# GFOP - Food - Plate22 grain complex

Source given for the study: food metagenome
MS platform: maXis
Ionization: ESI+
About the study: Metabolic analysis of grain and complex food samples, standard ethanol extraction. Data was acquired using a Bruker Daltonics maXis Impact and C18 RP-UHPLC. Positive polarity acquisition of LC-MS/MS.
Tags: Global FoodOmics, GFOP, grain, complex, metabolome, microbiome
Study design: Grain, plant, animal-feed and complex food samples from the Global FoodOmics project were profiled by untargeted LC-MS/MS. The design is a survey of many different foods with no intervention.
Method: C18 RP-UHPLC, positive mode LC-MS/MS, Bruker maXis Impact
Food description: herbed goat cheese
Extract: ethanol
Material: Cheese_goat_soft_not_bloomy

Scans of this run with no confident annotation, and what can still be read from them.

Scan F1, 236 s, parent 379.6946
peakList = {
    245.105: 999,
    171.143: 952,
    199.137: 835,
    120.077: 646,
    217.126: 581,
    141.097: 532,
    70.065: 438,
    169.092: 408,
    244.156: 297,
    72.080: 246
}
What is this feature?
Low-mass fragments fit 72.080 C4H10N+, 70.065 C4H8N+. Often a marker: 70.065 (proline immonium); isomers are possible.

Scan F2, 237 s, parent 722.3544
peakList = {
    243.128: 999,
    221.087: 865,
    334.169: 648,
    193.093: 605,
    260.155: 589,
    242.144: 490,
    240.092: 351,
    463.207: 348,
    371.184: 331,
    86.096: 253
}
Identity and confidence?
Low-mass fragments fit 86.096 C5H12N+. Often a marker: 86.096 (leucine or isoleucine immonium); isomers are possible.

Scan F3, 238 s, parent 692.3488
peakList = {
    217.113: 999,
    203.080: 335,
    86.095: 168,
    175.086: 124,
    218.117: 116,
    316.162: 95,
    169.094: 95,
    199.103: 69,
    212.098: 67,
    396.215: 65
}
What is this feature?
Low-mass fragments fit 86.095 C5H12N+. Often a marker: 86.095 (leucine or isoleucine immonium); isomers are possible.

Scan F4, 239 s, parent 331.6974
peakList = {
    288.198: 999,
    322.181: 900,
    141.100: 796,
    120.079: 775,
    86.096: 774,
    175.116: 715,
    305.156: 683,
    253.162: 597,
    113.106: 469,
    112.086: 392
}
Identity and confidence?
Low-mass fragments fit 113.106 C6H13N2+, 86.096 C5H12N+. Often a marker: 86.096 (leucine or isoleucine immonium); isomers are possible.

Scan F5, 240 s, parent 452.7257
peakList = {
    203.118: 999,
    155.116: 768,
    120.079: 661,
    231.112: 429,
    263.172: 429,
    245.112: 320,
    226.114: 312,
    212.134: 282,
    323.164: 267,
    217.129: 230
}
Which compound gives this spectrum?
No confident match or formula.

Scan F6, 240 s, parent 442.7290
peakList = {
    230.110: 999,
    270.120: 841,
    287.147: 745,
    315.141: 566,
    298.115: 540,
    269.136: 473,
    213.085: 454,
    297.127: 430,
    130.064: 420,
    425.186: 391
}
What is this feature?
No confident match or formula.

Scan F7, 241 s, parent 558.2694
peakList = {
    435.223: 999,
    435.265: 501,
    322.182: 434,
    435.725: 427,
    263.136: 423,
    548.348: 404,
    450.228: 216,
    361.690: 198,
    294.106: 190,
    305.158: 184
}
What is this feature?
No annotation.

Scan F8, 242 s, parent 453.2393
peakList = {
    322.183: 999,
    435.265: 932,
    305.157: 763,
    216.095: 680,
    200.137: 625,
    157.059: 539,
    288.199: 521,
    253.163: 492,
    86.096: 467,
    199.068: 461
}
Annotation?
Low-mass fragments fit 86.096 C5H12N+. Often a marker: 86.096 (leucine or isoleucine immonium); isomers are possible.

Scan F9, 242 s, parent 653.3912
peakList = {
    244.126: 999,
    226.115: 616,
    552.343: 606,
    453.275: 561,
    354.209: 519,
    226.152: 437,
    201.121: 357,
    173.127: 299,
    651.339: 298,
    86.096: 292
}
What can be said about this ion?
Low-mass fragments fit 86.096 C5H12N+. Often a marker: 86.096 (leucine or isoleucine immonium); isomers are possible.

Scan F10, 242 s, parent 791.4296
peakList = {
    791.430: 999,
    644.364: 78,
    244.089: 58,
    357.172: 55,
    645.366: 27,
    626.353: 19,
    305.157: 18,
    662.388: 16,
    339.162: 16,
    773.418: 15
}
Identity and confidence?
Mass differences fit H2O to 773.418, C5H7NO3 to 662.388.

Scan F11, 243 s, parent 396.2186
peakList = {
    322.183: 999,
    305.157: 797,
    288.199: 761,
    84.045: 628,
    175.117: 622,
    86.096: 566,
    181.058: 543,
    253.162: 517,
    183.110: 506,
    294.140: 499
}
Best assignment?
Mass differences fit C3H9NO2 to 305.157. Low-mass fragments fit 86.096 C5H12N+. Often a marker: 86.096 (leucine or isoleucine immonium); isomers are possible.

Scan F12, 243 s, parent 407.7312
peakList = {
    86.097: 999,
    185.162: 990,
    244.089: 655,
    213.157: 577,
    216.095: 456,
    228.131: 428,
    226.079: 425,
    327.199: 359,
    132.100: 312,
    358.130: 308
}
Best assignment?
Low-mass fragments fit 86.097 C5H12N+. Often a marker: 86.097 (leucine or isoleucine immonium); isomers are possible.

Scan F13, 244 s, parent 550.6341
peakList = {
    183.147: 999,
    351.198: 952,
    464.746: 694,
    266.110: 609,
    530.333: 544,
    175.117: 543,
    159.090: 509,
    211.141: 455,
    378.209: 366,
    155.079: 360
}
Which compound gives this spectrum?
Unknown.

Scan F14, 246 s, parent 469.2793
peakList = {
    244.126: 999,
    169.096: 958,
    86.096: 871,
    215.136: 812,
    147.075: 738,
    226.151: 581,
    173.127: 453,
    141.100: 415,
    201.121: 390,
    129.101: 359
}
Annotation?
Low-mass fragments fit 147.075 C5H11N2O3+, 86.096 C5H12N+. Often a marker: 86.096 (leucine or isoleucine immonium); isomers are possible.

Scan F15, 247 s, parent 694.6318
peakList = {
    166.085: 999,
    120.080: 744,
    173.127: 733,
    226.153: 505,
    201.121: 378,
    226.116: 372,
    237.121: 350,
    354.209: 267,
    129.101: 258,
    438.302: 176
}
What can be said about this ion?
No confident match or formula.
